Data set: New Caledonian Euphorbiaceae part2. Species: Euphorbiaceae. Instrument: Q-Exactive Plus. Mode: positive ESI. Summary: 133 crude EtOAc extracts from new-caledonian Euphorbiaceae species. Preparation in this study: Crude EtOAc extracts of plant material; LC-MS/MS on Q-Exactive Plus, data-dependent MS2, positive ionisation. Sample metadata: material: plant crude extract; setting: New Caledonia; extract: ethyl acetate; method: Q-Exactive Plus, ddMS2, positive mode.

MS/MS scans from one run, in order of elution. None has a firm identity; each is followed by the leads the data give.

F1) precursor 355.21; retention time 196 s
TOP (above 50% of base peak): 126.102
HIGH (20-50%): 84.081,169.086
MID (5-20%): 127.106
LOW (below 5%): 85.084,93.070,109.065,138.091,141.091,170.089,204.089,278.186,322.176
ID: Small ions: 126.102 C6H12N3+, 84.081 C5H10N+. Commonly read as 84.081 (lysine or pipecolate immonium), though other structures fit.

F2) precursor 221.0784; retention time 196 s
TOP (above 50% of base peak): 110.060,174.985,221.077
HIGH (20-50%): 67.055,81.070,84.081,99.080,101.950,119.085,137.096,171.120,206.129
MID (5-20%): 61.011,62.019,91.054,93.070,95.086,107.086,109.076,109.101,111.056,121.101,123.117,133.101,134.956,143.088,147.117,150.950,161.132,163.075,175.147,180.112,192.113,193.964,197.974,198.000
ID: Small ions: 121.101 C9H13+, 119.085 C9H11+, 111.056 C5H7N2O+, 110.060 C6H8NO+, 109.101 C8H13+, 109.076 C6H9N2+, 107.086 C8H11+, 99.080 C6H11O+, 95.086 C7H11+, 93.070 C7H9+, 91.054 C7H7+, 84.081 C5H10N+, 81.070 C6H9+, 67.055 C5H7+. Commonly read as 84.081 (lysine or pipecolate immonium), though other structures fit.

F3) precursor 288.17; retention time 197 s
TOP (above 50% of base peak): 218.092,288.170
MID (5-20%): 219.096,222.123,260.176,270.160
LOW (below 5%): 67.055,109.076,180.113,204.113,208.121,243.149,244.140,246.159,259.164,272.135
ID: Not annotated.

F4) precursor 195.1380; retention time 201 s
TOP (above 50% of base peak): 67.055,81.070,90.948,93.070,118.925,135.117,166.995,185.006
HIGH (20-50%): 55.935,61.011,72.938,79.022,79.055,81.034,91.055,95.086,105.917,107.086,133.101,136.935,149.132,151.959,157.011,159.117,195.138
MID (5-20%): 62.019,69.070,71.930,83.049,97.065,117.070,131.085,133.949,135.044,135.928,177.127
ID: Small ions: 149.132 C11H17+, 135.117 C10H15+, 133.101 C10H13+, 107.086 C8H11+, 97.065 C6H9O+, 95.086 C7H11+, 93.070 C7H9+, 91.055 C7H7+, 83.049 C5H7O+, 81.070 C6H9+, 81.034 C5H5O+, 79.055 C6H7+, 69.070 C5H9+, 67.055 C5H7+. Commonly read as 91.055 (benzyl or tropylium), though other structures fit.

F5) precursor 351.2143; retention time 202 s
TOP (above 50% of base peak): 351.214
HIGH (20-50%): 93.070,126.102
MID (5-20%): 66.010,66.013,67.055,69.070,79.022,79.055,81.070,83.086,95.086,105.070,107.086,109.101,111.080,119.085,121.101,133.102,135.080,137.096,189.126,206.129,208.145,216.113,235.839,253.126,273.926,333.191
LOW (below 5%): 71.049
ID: Small ions: 135.080 C9H11O+, 133.102 C10H13+, 126.102 C6H12N3+, 119.085 C9H11+, 111.080 C7H11O+, 109.101 C8H13+, 107.086 C8H11+, 105.070 C8H9+, 95.086 C7H11+, 93.070 C7H9+, 83.086 C6H11+, 81.070 C6H9+, 79.055 C6H7+, 71.049 C4H7O+, 69.070 C5H9+, 67.055 C5H7+.

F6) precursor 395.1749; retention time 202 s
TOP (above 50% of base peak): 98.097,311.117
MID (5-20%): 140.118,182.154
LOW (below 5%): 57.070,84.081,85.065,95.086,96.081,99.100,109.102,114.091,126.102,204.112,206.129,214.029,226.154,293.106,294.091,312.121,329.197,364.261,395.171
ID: Small ions: 140.118 C7H14N3+, 98.097 C6H12N+.

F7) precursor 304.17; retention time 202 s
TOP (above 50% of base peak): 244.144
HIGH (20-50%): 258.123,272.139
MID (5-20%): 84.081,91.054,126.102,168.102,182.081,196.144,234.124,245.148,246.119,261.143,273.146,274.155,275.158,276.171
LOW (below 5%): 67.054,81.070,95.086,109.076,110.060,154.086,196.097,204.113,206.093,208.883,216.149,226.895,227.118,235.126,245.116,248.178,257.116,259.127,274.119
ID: Small ions: 126.102 C6H12N3+, 91.054 C7H7+, 84.081 C5H10N+.

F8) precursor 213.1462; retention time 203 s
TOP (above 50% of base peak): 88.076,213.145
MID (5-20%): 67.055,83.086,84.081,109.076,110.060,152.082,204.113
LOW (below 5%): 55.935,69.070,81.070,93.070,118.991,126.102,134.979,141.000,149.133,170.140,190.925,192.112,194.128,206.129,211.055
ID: Small ions: 152.082 C7H10N3O+.

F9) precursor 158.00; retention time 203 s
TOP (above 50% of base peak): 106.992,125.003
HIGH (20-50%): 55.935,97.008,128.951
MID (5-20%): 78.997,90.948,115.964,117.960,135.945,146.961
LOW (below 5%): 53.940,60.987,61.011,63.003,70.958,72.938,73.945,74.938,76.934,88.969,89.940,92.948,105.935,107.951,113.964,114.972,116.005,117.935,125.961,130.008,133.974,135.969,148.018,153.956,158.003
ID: Likely inorganic or metal-containing ion. Confidence 0.80.

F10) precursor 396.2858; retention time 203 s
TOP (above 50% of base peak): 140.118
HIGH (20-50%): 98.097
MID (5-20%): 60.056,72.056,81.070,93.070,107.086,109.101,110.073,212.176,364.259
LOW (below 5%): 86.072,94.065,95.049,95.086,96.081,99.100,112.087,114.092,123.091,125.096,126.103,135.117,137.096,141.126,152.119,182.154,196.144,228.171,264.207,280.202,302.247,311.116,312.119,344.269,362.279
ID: Small ions: 140.118 C7H14N3+, 109.101 C8H13+, 107.086 C8H11+, 98.097 C6H12N+, 93.070 C7H9+, 81.070 C6H9+, 72.056 C2H6N3+.

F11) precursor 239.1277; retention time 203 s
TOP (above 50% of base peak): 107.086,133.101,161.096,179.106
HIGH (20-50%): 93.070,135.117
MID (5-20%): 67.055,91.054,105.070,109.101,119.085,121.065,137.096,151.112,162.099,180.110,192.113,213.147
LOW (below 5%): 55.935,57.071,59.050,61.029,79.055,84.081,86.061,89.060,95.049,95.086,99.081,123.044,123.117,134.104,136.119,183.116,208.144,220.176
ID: Small ions: 137.096 C9H13O+, 135.117 C10H15+, 133.101 C10H13+, 121.065 C8H9O+, 119.085 C9H11+, 109.101 C8H13+, 107.086 C8H11+, 105.070 C8H9+, 93.070 C7H9+, 91.054 C7H7+, 67.055 C5H7+.

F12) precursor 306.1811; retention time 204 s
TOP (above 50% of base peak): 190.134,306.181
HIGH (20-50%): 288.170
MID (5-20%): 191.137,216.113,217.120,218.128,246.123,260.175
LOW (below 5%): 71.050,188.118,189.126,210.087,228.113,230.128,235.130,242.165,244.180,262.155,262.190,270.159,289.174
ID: Unassigned.

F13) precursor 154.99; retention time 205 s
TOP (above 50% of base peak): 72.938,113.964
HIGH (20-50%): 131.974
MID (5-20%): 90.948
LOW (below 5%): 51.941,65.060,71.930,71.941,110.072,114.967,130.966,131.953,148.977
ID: Likely inorganic or metal-containing ion. Confidence 0.80.

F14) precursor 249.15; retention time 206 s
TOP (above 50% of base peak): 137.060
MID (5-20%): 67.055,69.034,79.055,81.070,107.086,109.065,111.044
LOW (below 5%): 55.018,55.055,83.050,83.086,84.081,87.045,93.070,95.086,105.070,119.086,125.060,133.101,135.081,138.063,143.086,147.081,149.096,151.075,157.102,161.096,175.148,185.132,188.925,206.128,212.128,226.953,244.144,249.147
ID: Small ions: 111.044 C6H7O2+, 109.065 C7H9O+, 107.086 C8H11+, 81.070 C6H9+, 79.055 C6H7+, 69.034 C4H5O+, 67.055 C5H7+.

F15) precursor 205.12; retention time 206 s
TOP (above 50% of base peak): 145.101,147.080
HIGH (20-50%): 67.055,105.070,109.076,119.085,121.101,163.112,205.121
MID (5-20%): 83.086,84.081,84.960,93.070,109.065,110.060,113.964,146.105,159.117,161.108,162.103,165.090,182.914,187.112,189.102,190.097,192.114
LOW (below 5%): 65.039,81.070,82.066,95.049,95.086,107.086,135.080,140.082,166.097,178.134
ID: Small ions: 163.112 C11H15O+, 162.103 C9H12N3+, 161.108 C10H13N2+, 147.080 C10H11O+, 121.101 C9H13+, 109.065 C7H9O+, 93.070 C7H9+, 84.081 C5H10N+, 83.086 C6H11+, 67.055 C5H7+. Commonly read as 84.081 (lysine or pipecolate immonium), though other structures fit.

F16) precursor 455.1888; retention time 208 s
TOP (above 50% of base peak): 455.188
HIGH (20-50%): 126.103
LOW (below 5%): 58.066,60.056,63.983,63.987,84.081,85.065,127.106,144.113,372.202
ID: Small ions: 144.113 C6H14N3O+, 126.103 C6H12N3+, 58.066 C3H8N+.
